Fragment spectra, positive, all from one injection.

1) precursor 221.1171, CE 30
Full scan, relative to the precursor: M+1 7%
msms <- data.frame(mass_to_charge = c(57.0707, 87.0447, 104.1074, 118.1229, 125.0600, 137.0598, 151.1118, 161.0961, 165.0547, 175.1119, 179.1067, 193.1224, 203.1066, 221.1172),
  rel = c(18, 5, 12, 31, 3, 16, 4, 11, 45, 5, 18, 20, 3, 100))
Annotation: C13H17O3+; most likely C13H16O3 as [M+H]+. No structure assigned. Elutes at 1861 s.
Fragment ions: 57.0707 C4H9+; 87.0447 C4H7O2+; 125.0600 C7H9O2+ (loss of C6H8O); 137.0598 C8H9O2+ (loss of C5H8O); 151.1118 C10H15O+ (loss of C3H2O2); 161.0961 C11H13O+ (loss of C2H4O2); 165.0547 C9H9O3+ (loss of C4H8); 175.1119 C12H15O+ (loss of CH2O2); 179.1067 C11H15O2+ (loss of C2H2O); 193.1224 C12H17O2+ (loss of CO); 203.1066 C13H15O2+ (loss of H2O); 221.1172 C13H17O3+ precursor

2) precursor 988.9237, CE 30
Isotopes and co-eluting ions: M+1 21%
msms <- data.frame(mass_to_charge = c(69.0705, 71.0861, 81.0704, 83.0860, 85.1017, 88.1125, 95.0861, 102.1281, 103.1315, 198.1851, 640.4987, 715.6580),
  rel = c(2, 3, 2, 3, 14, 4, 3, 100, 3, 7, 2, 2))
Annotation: Best ion formula, uncertain: C63H122NO6+. Elutes at 1851 s.
Fragment ions: 85.1017 C6H13+; 198.1851 C12H24NO+

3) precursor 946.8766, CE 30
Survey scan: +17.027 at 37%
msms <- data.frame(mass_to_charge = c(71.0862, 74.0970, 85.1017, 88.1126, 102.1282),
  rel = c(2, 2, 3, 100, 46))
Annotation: Best ion formula, uncertain: C60H116NO6+. Elutes at 1856 s.

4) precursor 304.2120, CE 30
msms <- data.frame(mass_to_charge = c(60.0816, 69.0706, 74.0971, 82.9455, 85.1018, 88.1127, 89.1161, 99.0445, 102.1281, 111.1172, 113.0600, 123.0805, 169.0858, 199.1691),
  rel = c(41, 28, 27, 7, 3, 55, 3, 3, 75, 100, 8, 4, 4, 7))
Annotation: Best ion formula, uncertain: C15H30NO5+. The call may need more than this one scan. The spectrum may be mixed. Elutes at 1844 s.
Fragment ions: 69.0706 C5H9+; 111.1172 C8H15+; 113.0600 C6H9O2+; 199.1691 C12H23O2+

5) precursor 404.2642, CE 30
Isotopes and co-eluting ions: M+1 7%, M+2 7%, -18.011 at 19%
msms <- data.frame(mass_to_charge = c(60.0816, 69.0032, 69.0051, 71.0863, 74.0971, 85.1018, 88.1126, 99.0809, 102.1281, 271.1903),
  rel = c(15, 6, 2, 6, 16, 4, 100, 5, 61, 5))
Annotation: Ranked ion formulas (unconfirmed): C20H38NO7+, score 0.89. If C20H38NO7+: fragment formulas: 271.1903 C15H27O4+, 99.0809 C6H11O+, 85.1018 C6H13+, 71.0863 C5H11+. Elutes at 1850 s.

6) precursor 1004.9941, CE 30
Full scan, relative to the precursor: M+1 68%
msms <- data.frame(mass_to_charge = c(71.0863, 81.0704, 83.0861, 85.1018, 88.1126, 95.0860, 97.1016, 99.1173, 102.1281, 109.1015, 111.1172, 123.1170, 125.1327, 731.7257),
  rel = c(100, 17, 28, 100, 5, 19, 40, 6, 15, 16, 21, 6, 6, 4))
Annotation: Best ion formula, uncertain: C65H130NO5+. Elutes at 1853 s.
Fragment ions: 71.0863 C5H11+; 81.0704 C6H9+; 83.0861 C6H11+; 85.1018 C6H13+; 95.0860 C7H11+; 97.1016 C7H13+; 99.1173 C7H15+; 109.1015 C8H13+; 111.1172 C8H15+; 123.1170 C9H15+; 125.1327 C9H17+; 731.7257 C49H95O3+

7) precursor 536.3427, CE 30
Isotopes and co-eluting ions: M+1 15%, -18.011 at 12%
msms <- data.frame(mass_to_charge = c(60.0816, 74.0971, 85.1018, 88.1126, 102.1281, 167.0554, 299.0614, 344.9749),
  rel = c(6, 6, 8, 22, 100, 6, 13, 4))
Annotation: Ranked ion formulas (unconfirmed): C26H50NO10+, score 0.75. If C26H50NO10+: fragment formulas: 167.0554 C5H11O6+, 85.1018 C6H13+. Elutes at 1844 s.

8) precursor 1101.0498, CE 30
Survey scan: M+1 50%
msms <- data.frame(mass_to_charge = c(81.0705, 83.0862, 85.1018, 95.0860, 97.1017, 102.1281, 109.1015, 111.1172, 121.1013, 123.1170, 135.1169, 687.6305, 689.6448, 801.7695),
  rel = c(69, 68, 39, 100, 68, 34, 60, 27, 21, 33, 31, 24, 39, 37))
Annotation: Best ion formula, uncertain: C71H138NO6+. Elutes at 1852 s.
Fragment ions: 81.0705 C6H9+; 83.0862 C6H11+; 85.1018 C6H13+; 95.0860 C7H11+; 97.1017 C7H13+; 109.1015 C8H13+; 111.1172 C8H15+; 121.1013 C9H13+; 123.1170 C9H15+; 135.1169 C10H15+; 687.6305 C45H83O4+; 689.6448 C45H85O4+; 801.7695 C53H101O4+

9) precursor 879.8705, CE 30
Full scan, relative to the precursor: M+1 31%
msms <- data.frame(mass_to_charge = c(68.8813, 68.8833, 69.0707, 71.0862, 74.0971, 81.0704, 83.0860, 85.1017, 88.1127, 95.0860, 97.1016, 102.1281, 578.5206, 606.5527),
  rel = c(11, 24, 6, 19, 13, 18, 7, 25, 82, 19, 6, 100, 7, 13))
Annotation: Fragments with one fitting formula: 102.1281 C6H16N+, 97.1016 C7H13+, 95.0860 C7H11+, 88.1127 C5H14N+, 85.1017 C6H13+, 83.0860 C6H11+, 81.0704 C6H9+, 74.0971 C4H12N+, 71.0862 C5H11+, 69.0707 C5H9+. Elutes at 1844 s.

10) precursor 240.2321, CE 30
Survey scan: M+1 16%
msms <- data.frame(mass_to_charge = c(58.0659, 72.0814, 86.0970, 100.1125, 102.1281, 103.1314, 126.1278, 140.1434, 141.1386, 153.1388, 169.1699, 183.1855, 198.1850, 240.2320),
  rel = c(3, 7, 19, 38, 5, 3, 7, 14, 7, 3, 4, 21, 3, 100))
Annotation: C15H30NO+; most likely C15H29NO as [M+H]+. No structure assigned. Elutes at 1851 s.
Fragment ions: 58.0659 C3H8N+; 72.0814 C4H10N+; 86.0970 C5H12N+; 100.1125 C6H14N+; 102.1281 C6H16N+; 126.1278 C8H16N+; 140.1434 C9H18N+; 198.1850 C12H24NO+ (loss of C3H6); 240.2320 C15H30NO+ precursor

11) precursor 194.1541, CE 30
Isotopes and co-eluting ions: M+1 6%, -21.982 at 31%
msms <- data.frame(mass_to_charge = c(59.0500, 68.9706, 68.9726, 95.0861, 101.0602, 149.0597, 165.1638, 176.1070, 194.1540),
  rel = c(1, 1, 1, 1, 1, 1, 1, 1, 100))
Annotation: The ion is C12H20NO+. Elutes at 1861 s.

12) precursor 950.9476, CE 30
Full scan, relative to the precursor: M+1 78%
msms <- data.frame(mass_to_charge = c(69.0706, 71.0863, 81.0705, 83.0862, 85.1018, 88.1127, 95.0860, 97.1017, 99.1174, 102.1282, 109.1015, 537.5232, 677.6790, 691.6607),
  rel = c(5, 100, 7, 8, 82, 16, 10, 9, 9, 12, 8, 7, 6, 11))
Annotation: Fragments with one fitting formula: 109.1015 C8H13+, 102.1282 C6H16N+, 99.1174 C7H15+, 97.1017 C7H13+, 95.0860 C7H11+, 88.1127 C5H14N+, 85.1018 C6H13+, 83.0862 C6H11+, 81.0705 C6H9+, 71.0863 C5H11+, 69.0706 C5H9+. Elutes at 1848 s.

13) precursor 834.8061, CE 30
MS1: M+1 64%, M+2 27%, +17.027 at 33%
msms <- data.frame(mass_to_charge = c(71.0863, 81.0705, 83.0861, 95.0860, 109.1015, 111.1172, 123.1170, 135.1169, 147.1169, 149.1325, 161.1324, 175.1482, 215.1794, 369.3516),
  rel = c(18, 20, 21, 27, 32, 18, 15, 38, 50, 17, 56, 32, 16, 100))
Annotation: Fragments with one fitting formula: 161.1324 C12H17+, 149.1325 C11H17+, 147.1169 C11H15+, 135.1169 C10H15+, 123.1170 C9H15+, 111.1172 C8H15+, 109.1015 C8H13+, 95.0860 C7H11+, 83.0861 C6H11+, 81.0705 C6H9+, 71.0863 C5H11+. Elutes at 1846 s.

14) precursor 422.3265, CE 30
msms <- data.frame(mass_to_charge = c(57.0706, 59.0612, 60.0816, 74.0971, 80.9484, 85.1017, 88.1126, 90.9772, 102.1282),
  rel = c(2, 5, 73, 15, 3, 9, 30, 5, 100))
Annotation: Best ion formula, uncertain: C25H44NO4+. The spectrum may be mixed. Elutes at 1855 s.
Fragment ions: 60.0816 C3H10N+; 74.0971 C4H12N+; 85.1017 C6H13+; 88.1126 C5H14N+; 102.1282 C6H16N+

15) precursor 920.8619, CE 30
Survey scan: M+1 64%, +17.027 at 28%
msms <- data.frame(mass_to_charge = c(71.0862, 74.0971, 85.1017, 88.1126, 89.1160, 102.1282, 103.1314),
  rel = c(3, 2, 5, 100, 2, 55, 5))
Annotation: Best ion formula, uncertain: C58H114NO6+. Elutes at 1847 s.
Fragment ions: 85.1017 C6H13+

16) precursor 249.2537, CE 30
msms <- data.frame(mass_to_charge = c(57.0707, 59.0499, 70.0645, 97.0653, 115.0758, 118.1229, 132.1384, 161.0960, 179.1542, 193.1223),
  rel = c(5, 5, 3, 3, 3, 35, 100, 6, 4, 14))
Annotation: Fragments with one fitting formula: 132.1384 C7H18NO+, 118.1229 C6H16NO+. Elutes at 1849 s.

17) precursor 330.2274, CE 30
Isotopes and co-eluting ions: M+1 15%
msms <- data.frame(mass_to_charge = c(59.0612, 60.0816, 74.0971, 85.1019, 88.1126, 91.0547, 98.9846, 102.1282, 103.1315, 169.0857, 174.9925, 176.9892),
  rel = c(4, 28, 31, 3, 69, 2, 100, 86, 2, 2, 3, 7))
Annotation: Best ion formula, uncertain: C17H32NO5+. Another ion of the same compound would help confirm this. Elutes at 1861 s.
Fragment ions: 60.0816 C3H10N+; 74.0971 C4H12N+; 88.1126 C5H14N+; 102.1282 C6H16N+

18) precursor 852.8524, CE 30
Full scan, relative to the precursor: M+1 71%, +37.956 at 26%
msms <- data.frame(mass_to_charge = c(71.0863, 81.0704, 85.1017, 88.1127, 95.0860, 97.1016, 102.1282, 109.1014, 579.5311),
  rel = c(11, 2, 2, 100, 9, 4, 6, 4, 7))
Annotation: Fragments with one fitting formula: 102.1282 C6H16N+, 95.0860 C7H11+, 88.1127 C5H14N+, 71.0863 C5H11+. Elutes at 1861 s.

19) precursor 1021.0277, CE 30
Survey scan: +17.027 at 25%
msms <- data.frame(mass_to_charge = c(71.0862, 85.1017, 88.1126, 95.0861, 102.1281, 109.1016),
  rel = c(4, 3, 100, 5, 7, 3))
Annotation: Fragments with one fitting formula: 102.1281 C6H16N+, 88.1126 C5H14N+. Elutes at 1844 s.

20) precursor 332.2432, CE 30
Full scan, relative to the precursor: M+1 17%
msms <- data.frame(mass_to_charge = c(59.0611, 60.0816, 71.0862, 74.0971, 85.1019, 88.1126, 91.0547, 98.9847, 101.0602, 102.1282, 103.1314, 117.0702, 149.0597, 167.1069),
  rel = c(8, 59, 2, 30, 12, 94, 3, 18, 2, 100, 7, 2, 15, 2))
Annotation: Best ion formula, uncertain: C17H34NO5+. Another ion of the same compound would help confirm this. Elutes at 1859 s.
Fragment ions: 60.0816 C3H10N+; 74.0971 C4H12N+; 85.1019 C6H13+; 88.1126 C5H14N+; 102.1282 C6H16N+; 149.0597 C9H9O2+

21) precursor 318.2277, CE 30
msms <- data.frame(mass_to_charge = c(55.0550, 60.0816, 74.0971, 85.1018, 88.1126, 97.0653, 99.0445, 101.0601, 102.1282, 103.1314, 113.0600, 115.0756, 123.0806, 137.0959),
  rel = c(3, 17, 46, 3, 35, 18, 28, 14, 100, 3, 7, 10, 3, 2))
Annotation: Best ion formula, uncertain: C16H32NO5+. The spectrum may be mixed. Elutes at 1846 s.
Fragment ions: 97.0653 C6H9O+; 99.0445 C5H7O2+; 101.0601 C5H9O2+; 113.0600 C6H9O2+; 115.0756 C6H11O2+

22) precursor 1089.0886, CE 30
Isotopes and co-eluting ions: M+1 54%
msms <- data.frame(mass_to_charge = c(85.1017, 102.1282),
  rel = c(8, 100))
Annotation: Fragments with one fitting formula: 102.1282 C6H16N+, 85.1017 C6H13+. Elutes at 1855 s.

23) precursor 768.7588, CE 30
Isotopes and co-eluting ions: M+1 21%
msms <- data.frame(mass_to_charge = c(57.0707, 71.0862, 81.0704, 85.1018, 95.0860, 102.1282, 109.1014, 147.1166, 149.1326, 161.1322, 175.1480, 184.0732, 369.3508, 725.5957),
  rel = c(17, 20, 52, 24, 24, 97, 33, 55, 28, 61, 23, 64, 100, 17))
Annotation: Fragments with one fitting formula: 161.1322 C12H17+, 149.1326 C11H17+, 147.1166 C11H15+, 109.1014 C8H13+, 102.1282 C6H16N+, 95.0860 C7H11+, 85.1018 C6H13+, 81.0704 C6H9+, 71.0862 C5H11+, 57.0707 C4H9+. Elutes at 1851 s.

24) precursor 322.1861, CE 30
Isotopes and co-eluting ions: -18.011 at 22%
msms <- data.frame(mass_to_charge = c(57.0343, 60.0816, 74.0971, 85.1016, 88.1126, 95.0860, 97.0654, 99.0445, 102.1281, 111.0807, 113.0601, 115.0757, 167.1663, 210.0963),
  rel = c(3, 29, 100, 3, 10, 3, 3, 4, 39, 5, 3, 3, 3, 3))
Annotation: Best ion formula, uncertain: C14H28NO7+. Elutes at 1847 s.
Fragment ions: 99.0445 C5H7O2+; 111.0807 C7H11O+

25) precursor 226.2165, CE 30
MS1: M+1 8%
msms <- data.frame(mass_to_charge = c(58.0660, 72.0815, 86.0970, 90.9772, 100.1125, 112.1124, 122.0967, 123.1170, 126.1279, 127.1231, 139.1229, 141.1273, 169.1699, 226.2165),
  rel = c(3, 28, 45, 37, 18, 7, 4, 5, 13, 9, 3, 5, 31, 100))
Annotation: C14H28NO+; most likely C14H27NO as [M+H]+. No structure assigned. Elutes at 1848 s.
Fragment ions: 58.0660 C3H8N+; 72.0815 C4H10N+; 86.0970 C5H12N+; 100.1125 C6H14N+; 112.1124 C7H14N+; 122.0967 C8H12N+; 123.1170 C9H15+; 126.1279 C8H16N+; 141.1273 C9H17O+ (loss of C5H11N); 226.2165 C14H28NO+ precursor

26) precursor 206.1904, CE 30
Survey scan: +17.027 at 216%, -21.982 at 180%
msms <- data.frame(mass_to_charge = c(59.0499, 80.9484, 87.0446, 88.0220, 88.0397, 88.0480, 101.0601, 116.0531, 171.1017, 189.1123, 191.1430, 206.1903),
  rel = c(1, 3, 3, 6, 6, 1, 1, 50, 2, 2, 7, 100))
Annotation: Not annotated. Elutes at 1851 s.

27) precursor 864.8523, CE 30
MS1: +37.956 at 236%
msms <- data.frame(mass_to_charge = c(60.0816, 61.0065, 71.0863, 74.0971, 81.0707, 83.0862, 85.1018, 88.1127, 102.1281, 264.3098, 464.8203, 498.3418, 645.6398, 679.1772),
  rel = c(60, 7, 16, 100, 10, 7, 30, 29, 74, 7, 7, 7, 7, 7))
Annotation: Fragments with one fitting formula: 102.1281 C6H16N+, 88.1127 C5H14N+, 85.1018 C6H13+, 83.0862 C6H11+, 81.0707 C6H9+, 74.0971 C4H12N+, 71.0863 C5H11+, 60.0816 C3H10N+. Elutes at 1856 s.

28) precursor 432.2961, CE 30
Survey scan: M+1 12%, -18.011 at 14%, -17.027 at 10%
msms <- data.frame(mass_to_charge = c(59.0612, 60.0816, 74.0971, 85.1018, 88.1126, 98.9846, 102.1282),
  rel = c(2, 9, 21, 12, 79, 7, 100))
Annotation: Best ion formula, uncertain: C22H42NO7+. Elutes at 1859 s.
Fragment ions: 85.1018 C6H13+

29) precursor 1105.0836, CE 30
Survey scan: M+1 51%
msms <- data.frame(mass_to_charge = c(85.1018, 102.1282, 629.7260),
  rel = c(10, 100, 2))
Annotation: Best ion formula, uncertain: C71H142NO6+. Elutes at 1855 s.
Fragment ions: 85.1018 C6H13+

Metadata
Organism or sample type: Homo sapiens
Acquired on: Thermo Q Exactive Orbitrap
Extract: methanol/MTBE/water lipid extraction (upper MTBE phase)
Strain: MiaPaCa-2
Material: pancreatic cancer cells
Run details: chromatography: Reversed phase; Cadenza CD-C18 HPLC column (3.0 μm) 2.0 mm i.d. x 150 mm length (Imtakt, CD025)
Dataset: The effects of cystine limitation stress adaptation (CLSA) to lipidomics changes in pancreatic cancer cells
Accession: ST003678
